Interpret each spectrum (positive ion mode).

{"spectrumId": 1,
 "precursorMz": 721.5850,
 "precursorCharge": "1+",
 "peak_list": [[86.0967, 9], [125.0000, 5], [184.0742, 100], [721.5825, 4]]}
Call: C39H82N2O7P+; most likely C39H81N2O7P as [M+H]+. No structure assigned. This scan alone may not settle the call. Elutes at 5.8 min. CE 35.
Fragment ions: 721.5825 = precursor | 184.0742 = C12H10NO+ | 125.0000 = C2H6O4P+ | 86.0967 = C5H12N+

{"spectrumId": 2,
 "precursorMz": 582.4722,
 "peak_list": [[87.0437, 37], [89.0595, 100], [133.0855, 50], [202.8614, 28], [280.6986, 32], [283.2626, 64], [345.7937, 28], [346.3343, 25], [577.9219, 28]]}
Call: Tentative composition C34H64NO6+. The spectrum may be mixed. Elutes at 5.9 min. CE 35.
Fragment ions: 283.2626 = C18H35O2+ | 87.0437 = C4H7O2+

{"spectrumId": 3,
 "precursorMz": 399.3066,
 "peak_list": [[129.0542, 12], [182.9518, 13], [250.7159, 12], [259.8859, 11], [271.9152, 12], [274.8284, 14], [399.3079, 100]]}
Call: Tentative composition C21H44NaO5+. This ion alone may not settle the call. Elutes at 5.9 min. CE 35.

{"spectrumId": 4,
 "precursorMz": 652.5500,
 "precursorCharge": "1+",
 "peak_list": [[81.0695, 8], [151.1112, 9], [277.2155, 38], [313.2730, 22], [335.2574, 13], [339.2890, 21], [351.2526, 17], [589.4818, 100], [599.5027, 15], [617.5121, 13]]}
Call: C39H74NO6+; most likely C39H70O6 as [M+NH4]+. No structure assigned. Likely class: Glycerolipids. Elutes at 5.9 min. CE 35.
Fragment ions: 617.5121 = C39H69O5+ loss of H2O + NH3 | 599.5027 = C39H67O4+ loss of 2 H2O + NH3 | 589.4818 = C37H65O5+ loss of C2H9NO | 351.2526 = C21H35O4+ | 339.2890 = C21H39O3+ | 335.2574 = C21H35O3+ | 313.2730 = C19H37O3+ | 277.2155 = C18H29O2+ | 151.1112 = C10H15O+ | 81.0695 = C6H9+

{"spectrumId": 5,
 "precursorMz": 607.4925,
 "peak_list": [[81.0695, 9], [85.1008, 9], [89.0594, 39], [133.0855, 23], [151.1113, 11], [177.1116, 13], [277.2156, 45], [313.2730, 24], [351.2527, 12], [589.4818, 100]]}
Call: Tentative composition C37H67O6+. The spectrum may be mixed. Elutes at 5.9 min. CE 35.
Fragment ions: 589.4818 = C37H65O5+ loss of H2O | 351.2527 = C21H35O4+ | 313.2730 = C19H37O3+ | 277.2156 = C18H29O2+ | 151.1113 = C10H15O+ | 85.1008 = C6H13+ | 81.0695 = C6H9+

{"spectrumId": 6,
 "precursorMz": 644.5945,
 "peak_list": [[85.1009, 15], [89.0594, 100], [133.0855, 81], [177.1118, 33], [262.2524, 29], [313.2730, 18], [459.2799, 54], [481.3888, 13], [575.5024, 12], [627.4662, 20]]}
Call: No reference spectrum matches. No confident formula. Fragments with one fitting formula: 133.0855 C6H13O3+, 89.0594 C4H9O2+, 85.1009 C6H13+. Commonly read as 133.0855 (polyethylene glycol unit), 89.0594 (polyethylene glycol unit), though other structures fit. Elutes at 5.9 min. CE 35.

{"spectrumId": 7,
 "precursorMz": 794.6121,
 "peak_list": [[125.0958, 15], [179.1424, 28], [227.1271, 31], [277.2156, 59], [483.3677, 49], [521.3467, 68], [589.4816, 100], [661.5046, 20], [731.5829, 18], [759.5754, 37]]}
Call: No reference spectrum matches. No confident formula. Losses from the precursor: H2O + NH3 to 759.5754. Fragments with one fitting formula: 125.0958 C8H13O+. Elutes at 5.9 min. CE 35.

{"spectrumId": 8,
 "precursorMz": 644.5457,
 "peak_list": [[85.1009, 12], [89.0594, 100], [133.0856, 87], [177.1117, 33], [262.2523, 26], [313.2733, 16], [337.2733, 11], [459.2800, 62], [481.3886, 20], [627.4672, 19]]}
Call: Tentative composition C37H74NO7+. The spectrum may be mixed. Elutes at 5.9 min. CE 35.
Fragment ions: 337.2733 = C21H37O3+ | 313.2733 = C19H37O3+ | 262.2523 = C18H32N+ | 85.1009 = C6H13+

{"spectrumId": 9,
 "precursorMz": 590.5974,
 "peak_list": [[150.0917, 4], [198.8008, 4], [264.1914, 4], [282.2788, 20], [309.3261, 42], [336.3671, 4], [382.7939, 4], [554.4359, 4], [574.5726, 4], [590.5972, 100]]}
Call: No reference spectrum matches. Candidate ion formulas, none certain: C38H76N3O+ (32% of fragment height). The spectrum may be mixed. Elutes at 5.9 min. CE 35.

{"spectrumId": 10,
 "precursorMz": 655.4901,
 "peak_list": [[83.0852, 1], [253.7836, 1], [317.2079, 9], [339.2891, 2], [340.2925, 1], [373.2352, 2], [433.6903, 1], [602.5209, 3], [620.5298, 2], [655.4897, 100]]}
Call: Tentative composition C39H68NaO6+. Elutes at 5.9 min. CE 35.
Fragment ions: 655.4897 = precursor | 339.2891 = C21H39O3+ | 317.2079 = C18H30NaO3+ | 83.0852 = C6H11+

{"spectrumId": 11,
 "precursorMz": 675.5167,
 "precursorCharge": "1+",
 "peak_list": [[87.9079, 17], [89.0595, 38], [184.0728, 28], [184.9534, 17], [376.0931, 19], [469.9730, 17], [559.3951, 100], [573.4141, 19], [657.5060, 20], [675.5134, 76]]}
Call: Tentative composition C39H72NaO7+. Elutes at 6.0 min. CE 35.
Fragment ions: 675.5134 = precursor | 657.5060 = C39H70NaO6+ loss of H2O | 559.3951 = C32H56NaO6+ | 184.0728 = C9H12O4+•

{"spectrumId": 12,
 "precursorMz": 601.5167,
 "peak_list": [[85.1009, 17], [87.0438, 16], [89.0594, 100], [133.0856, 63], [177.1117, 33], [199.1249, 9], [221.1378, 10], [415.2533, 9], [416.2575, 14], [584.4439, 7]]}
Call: Tentative composition C39H69O4+. This ion alone may not settle the call. The spectrum may be mixed. Elutes at 6.0 min. CE 35.
Fragment ions: 87.0438 = C4H7O2+ | 85.1009 = C6H13+

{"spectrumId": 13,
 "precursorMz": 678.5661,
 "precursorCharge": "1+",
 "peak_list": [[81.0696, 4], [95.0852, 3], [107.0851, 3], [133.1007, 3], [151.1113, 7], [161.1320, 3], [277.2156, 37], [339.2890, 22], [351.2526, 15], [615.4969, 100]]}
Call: C41H76NO6+; most likely C41H72O6 as [M+NH4]+. No structure assigned. Elutes at 6.0 min. CE 35.
Fragment ions: 615.4969 = C39H67O5+ loss of C2H9NO | 351.2526 = C21H35O4+ | 339.2890 = C21H39O3+ | 277.2156 = C18H29O2+ | 151.1113 = C10H15O+

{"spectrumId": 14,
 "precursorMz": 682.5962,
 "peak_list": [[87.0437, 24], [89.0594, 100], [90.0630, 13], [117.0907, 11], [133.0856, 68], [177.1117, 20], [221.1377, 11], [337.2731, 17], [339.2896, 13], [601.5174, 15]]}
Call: Tentative composition C41H80NO6+. The spectrum may be mixed. Elutes at 6.0 min. CE 35.
Fragment ions: 601.5174 = C39H69O4+ loss of C2H11NO2 | 339.2896 = C21H39O3+ | 337.2731 = C21H37O3+ | 117.0907 = C6H13O2+ | 87.0437 = C4H7O2+

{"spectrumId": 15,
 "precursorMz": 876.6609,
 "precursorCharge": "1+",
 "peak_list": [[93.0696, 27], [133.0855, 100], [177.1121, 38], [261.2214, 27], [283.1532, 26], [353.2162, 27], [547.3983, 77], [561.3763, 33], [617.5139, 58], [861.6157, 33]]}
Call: Tentative composition C44H94NO15+. The call may need more than this one scan. Elutes at 6.0 min. CE 35.

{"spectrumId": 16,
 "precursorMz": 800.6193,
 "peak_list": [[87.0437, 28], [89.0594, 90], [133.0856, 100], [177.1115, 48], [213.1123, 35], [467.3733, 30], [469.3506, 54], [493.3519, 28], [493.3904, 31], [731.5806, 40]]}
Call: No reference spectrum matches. No confident formula. Fragments with one fitting formula: 133.0856 C6H13O3+, 89.0594 C4H9O2+, 87.0437 C4H7O2+. Commonly read as 133.0856 (polyethylene glycol unit), 89.0594 (polyethylene glycol unit), though other structures fit. Elutes at 6.0 min. CE 35.

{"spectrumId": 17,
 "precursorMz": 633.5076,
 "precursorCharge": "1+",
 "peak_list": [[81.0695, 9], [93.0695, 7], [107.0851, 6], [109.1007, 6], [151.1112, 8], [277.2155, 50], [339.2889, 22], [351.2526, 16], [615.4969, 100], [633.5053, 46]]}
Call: Tentative composition C39H69O6+. Elutes at 6.0 min. CE 35.
Fragment ions: 633.5053 = precursor | 615.4969 = C39H67O5+ loss of H2O | 351.2526 = C21H35O4+ | 339.2889 = C21H39O3+ | 277.2155 = C18H29O2+ | 151.1112 = C10H15O+ | 109.1007 = C8H13+ | 107.0851 = C8H11+ | 93.0695 = C7H9+ | 81.0695 = C6H9+

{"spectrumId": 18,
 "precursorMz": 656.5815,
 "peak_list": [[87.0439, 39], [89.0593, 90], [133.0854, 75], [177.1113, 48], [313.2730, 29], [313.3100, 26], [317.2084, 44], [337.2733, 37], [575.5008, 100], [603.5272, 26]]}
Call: Tentative composition C39H78NO6+. The spectrum may be mixed. Elutes at 6.0 min. CE 35.
Fragment ions: 575.5008 = C37H67O4+ loss of C2H11NO2 | 337.2733 = C21H37O3+ | 313.3100 = C20H41O2+ | 313.2730 = C19H37O3+ | 87.0439 = C4H7O2+

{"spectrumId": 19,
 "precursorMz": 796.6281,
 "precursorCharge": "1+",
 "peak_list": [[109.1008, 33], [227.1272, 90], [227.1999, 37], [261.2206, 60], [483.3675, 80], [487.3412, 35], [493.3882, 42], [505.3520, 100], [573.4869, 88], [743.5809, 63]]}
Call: Tentative composition C46H86NO9+. Elutes at 6.0 min. CE 35.
Fragment ions: 743.5809 = C46H79O7+ loss of 2 H2O + NH3 | 573.4869 = C37H65O4+ | 493.3882 = C30H53O5+ | 483.3675 = C28H51O6+ | 261.2206 = C18H29O+ | 227.1999 = C14H27O2+ | 227.1272 = C12H19O4+ | 109.1008 = C8H13+

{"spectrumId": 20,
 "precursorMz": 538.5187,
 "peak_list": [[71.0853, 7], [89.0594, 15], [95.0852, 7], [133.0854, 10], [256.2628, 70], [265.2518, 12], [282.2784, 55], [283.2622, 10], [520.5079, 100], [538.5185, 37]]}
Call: C34H68NO3+; most likely C34H67NO3 as [M+H]+. No structure assigned. Likely class: Sphingolipids. Elutes at 6.0 min. CE 35.
Structure candidates for C34H67NO3 [M+H]+, most likely first: N-palmitoyl-3-ketodihydrosphingosine, CCCCCCCCCCCCCCCC(=O)NC(CO)C(=O)CCCCCCCCCCCCCCC (12%) | none of these (88%)
Fragment ions: 538.5185 = precursor | 520.5079 = C34H66NO2+ loss of H2O | 283.2622 = C18H35O2+ | 282.2784 = C18H36NO+ | 265.2518 = C18H33O+ | 256.2628 = C16H34NO+ | 95.0852 = C7H11+ | 71.0853 = C5H11+

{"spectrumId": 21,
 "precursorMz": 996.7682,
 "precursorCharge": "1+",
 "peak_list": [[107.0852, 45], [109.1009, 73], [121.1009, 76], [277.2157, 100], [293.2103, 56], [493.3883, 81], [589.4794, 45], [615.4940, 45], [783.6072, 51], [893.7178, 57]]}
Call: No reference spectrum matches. No confident formula. Fragments with one fitting formula: 121.1009 C9H13+, 109.1009 C8H13+, 107.0852 C8H11+. Elutes at 6.0 min. CE 35.

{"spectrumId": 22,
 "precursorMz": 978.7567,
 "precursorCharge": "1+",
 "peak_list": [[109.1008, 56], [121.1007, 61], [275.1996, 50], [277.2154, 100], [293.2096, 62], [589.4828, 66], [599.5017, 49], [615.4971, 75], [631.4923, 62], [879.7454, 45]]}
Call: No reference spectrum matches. No confident formula. Fragments with one fitting formula: 121.1007 C9H13+, 109.1008 C8H13+. Elutes at 6.0 min. CE 35.

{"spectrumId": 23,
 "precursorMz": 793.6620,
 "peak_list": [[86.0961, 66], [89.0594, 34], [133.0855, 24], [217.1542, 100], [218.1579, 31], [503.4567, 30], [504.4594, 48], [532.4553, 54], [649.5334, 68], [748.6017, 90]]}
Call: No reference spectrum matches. No confident formula. Losses from the precursor: C2H7N to 748.6017. Fragments with one fitting formula: 133.0855 C6H13O3+, 89.0594 C4H9O2+, 86.0961 C5H12N+. Commonly read as 133.0855 (polyethylene glycol unit), 89.0594 (polyethylene glycol unit), 86.0961 (leucine or isoleucine immonium), though other structures fit. The spectrum may be mixed. Elutes at 6.0 min. CE 35.

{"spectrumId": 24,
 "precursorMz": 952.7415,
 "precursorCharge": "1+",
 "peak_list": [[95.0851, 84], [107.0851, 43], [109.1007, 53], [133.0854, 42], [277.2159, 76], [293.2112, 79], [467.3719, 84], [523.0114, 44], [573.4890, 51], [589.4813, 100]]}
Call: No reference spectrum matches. No confident formula. Fragments with one fitting formula: 133.0854 C6H13O3+, 109.1007 C8H13+, 107.0851 C8H11+, 95.0851 C7H11+. Commonly read as 133.0854 (polyethylene glycol unit), though other structures fit. Elutes at 6.1 min. CE 35.

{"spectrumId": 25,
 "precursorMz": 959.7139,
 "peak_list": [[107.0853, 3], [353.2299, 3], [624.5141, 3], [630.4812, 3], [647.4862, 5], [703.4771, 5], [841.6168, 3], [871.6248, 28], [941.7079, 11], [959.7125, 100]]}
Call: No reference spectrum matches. No confident formula. Fragments with one fitting formula: 107.0853 C8H11+. Elutes at 6.1 min. CE 35.

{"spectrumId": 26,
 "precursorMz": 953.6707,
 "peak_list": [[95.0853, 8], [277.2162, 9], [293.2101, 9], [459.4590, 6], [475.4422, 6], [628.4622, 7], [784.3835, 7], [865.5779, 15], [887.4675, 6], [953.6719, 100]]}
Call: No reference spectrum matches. No confident formula. Fragments with one fitting formula: 95.0853 C7H11+. The spectrum may be mixed. Elutes at 6.1 min. CE 35.

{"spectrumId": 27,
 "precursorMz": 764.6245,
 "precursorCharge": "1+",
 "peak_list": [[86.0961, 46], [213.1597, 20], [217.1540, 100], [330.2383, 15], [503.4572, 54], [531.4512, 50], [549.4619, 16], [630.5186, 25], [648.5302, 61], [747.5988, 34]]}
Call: Tentative composition C43H82N5O6+. Elutes at 6.1 min. CE 35.
Fragment ions: 747.5988 = C43H79N4O6+ loss of NH3 | 630.5186 = C38H68N3O4+ | 549.4619 = C33H61N2O4+ | 531.4512 = C33H59N2O3+ | 503.4572 = C32H59N2O2+ | 330.2383 = C16H32N3O4+ | 217.1540 = C10H21N2O3+ | 213.1597 = C11H21N2O2+ | 86.0961 = C5H12N+

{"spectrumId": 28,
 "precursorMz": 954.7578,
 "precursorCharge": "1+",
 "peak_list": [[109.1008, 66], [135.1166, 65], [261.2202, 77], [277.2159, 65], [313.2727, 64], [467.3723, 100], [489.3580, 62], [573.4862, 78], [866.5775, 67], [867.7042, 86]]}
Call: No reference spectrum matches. No confident formula. Fragments with one fitting formula: 135.1166 C10H15+, 109.1008 C8H13+. Elutes at 6.1 min. CE 35.

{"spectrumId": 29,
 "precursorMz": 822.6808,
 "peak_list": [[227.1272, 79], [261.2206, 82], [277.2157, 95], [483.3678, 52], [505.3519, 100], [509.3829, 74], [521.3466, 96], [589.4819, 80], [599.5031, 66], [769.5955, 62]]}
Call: Tentative composition C49H92NO8+. Elutes at 6.1 min. CE 35.
Fragment ions: 589.4819 = C37H65O5+ | 509.3829 = C30H53O6+ | 483.3678 = C28H51O6+ | 277.2157 = C18H29O2+ | 261.2206 = C18H29O+ | 227.1272 = C12H19O4+

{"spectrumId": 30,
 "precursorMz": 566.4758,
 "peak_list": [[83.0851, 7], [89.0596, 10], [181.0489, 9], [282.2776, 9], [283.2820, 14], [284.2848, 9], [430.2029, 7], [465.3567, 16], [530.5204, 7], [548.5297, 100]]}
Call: Tentative composition C34H64NO5+. This scan alone may not settle the call. Much of the strong signal is not assigned to this ion. Elutes at 6.1 min. CE 35.

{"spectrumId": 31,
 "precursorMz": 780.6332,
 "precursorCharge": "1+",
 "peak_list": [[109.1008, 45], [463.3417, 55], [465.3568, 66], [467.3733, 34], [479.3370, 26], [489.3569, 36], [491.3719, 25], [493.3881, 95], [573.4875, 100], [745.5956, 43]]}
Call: Tentative composition C46H86NO8+. Elutes at 6.1 min. CE 35.
Fragment ions: 745.5956 = C46H81O7+ loss of H2O + NH3 | 573.4875 = C37H65O4+ | 493.3881 = C30H53O5+ | 491.3719 = C30H51O5+ | 479.3370 = C28H47O6+ | 467.3733 = C28H51O5+ | 465.3568 = C28H49O5+ | 463.3417 = C28H47O5+ | 109.1008 = C8H13+

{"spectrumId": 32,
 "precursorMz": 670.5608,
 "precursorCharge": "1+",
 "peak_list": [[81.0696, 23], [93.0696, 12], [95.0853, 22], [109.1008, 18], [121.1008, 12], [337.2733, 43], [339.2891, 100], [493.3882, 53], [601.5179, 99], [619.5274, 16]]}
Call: Tentative composition C39H76NO7+. Elutes at 6.2 min. CE 35.
Fragment ions: 339.2891 = C21H39O3+ | 337.2733 = C21H37O3+ | 121.1008 = C9H13+ | 109.1008 = C8H13+ | 95.0853 = C7H11+ | 93.0696 = C7H9+ | 81.0696 = C6H9+

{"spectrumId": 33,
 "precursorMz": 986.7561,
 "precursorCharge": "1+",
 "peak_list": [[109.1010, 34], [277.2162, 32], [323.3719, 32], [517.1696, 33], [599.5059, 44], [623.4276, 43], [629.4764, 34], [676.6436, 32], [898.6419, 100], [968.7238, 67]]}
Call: Tentative composition C59H105NO8P+. Elutes at 6.2 min. CE 35.

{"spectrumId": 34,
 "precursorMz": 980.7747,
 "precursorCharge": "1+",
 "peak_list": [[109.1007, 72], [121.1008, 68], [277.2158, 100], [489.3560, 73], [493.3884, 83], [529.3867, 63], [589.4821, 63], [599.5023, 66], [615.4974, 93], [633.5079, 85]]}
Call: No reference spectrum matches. No confident formula. Fragments with one fitting formula: 121.1008 C9H13+, 109.1007 C8H13+. Elutes at 6.2 min. CE 35.

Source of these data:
MS platform: Obitrap ID-X Tribrid
Sample metadata: run type: pooled QC; method: reversed-phase C18, positive ESI, lipidomics; material: Bone
Dataset: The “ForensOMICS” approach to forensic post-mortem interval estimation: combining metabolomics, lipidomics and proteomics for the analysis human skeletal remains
